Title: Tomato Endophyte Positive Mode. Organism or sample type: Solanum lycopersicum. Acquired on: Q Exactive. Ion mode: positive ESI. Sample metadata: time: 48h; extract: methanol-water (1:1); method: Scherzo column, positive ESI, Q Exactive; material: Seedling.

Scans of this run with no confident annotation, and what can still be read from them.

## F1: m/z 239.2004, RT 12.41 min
peaks = [(175.1482, 100, "C13H19+ loss of C2H8O2"), (95.0855, 68, "C7H11+"), (193.1587, 50, "C13H21O+ loss of C2H6O"), (109.1012, 41, "C8H13+"), (81.0700, 39, "C6H9+"), (83.0856, 37, "C6H11+"), (119.0856, 25, "C9H11+"), (133.1011, 23), (97.1012, 23, "C7H13+"), (93.0699, 21, "C7H9+"), (111.0804, 20, "C7H11O+"), (147.1168, 19), (97.0648, 18, "C6H9O+"), (105.0699, 16, "C8H9+")]
Result: A weak lead: FA 13:2 ethyl ester, C15H26O2, [M+H]+. (p = 0.56)

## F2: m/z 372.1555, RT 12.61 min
peaks = [(185.0709, 100, "C11H9N2O+"), (157.0760, 16, "C10H9N2+"), (145.0522, 14, "C9H7NO+•"), (241.1335, 11, "C15H17N2O+"), (316.0924, 5, "C15H14N3O5+ loss of C4H8"), (201.1146, 4), (354.1455, 4), (198.1276, 4), (200.1071, 4), (158.0603, 3), (160.0761, 3), (285.1230, 3), (257.1276, 2), (130.0652, 2)]
Result: Likely formula C19H21N3O5 ([M+H]+, ion C19H22N3O5+). (p = 0.84)

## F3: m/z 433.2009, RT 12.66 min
peaks = [(147.0440, 100, "C9H7O2+"), (309.0749, 94, "C18H13O5+"), (377.1383, 70, "C23H21O5+ loss of C4H8"), (365.1382, 41, "C22H21O5+ loss of C5H8"), (321.0757, 18, "C19H13O5+"), (133.0283, 10, "C8H5O2+"), (161.0233, 7, "C9H5O3+"), (119.0491, 5, "C8H7O+"), (91.0542, 5, "C7H7+"), (281.0804, 5, "C17H13O4+"), (175.0388, 5, "C10H7O3+"), (225.0911, 4), (235.0754, 4), (263.0692, 4)]
Result: [M+H]+ of C27H28O5; a weak lead is aspulvinone H, CC(C)=CCc1cc(C=C2OC(=O)C(c3ccc(O)c(CC=C(C)C)c3)=C2O)ccc1O or something close to it. (p = 0.51).
Possible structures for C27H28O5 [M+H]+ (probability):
0.24 aspulvinone H, CC(C)=CCc1cc(C=C2OC(=O)C(c3ccc(O)c(CC=C(C)C)c3)=C2O)ccc1O
0.76 something else

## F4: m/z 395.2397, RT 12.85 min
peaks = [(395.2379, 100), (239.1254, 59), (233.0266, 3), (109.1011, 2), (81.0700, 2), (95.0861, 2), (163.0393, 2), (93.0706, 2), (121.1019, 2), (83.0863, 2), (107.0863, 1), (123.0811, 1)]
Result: Ranked ion formulas (unconfirmed): C20H36NaO6+ 0.14.

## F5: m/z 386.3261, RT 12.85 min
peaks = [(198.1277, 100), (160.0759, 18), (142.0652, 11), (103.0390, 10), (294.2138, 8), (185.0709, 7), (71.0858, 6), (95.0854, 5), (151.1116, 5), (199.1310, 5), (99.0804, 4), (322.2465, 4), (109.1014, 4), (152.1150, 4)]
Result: Tentative composition C22H44NO4+.

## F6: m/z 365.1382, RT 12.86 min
peaks = [(147.0440, 100, "C9H7O2+"), (309.0750, 97, "C18H13O5+ loss of C4H8"), (133.0284, 16, "C8H5O2+"), (365.1383, 15, "C22H21O5+ (precursor)"), (107.0855, 10, "C8H11+"), (161.0233, 9, "C9H5O3+"), (91.0541, 7, "C7H7+"), (273.1845, 7), (119.0491, 6, "C8H7O+"), (235.0753, 5, "C16H11O2+"), (281.0801, 5, "C17H13O4+ loss of C5H8O"), (263.0701, 5, "C17H11O3+"), (253.0855, 4, "C16H13O3+"), (93.0698, 4, "C7H9+")]
Result: [M+H]+ of C22H20O5; a weak lead is CC(C)=CCc1cc(C=C2OC(=O)C(c3ccc(O)cc3)=C2O)ccc1O or something close to it. (p = 0.50).
Possible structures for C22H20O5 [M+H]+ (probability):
0.17 CC(C)=CCc1cc(C=C2OC(=O)C(c3ccc(O)cc3)=C2O)ccc1O
0.06 CC(C)=CCc1ccc(C2=C(O)C(=Cc3ccc(O)cc3)OC2=O)cc1O
0.77 something else

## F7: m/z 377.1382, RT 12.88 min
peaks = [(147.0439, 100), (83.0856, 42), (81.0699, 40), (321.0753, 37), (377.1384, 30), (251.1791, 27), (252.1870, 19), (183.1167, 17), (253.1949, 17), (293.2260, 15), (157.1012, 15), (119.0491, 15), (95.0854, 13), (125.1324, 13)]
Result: Ranked ion formulas (unconfirmed): C23H21O5+ 0.89. Assuming C23H21O5+: peaks explained: 321.0753 C19H13O5+, 183.1167 C14H15+, 157.1012 C12H13+, 147.0439 C9H7O2+, 119.0491 C8H7O+, 95.0854 C7H11+, 83.0856 C6H11+, 81.0699 C6H9+. Precursor loses C4H8 to 321.0753.

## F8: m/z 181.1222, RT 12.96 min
peaks = [(163.1117, 100, "C11H15O+ loss of H2O"), (181.1221, 67, "C11H17O2+ (precursor)"), (125.0596, 57, "C7H9O2+ loss of C4H8"), (116.9718, 53), (111.0440, 42, "C6H7O2+ loss of C5H10"), (121.1011, 39, "C9H13+ loss of C2H4O2"), (97.0284, 38, "C5H5O2+ loss of C6H12"), (83.0492, 37, "C5H7O+ loss of C6H10O"), (123.0803, 36, "C8H11O+ loss of C3H6O"), (93.0698, 30, "C7H9+ loss of C4H8O2"), (107.0854, 24, "C8H11+ loss of C3H6O2"), (81.0700, 22, "C6H9+"), (97.0647, 20, "C6H9O+ loss of C5H8O"), (135.1167, 20, "C10H15+ loss of CH2O2")]
Result: Likely formula C11H16O2 ([M+H]+, ion C11H17O2+). (p = 0.81)
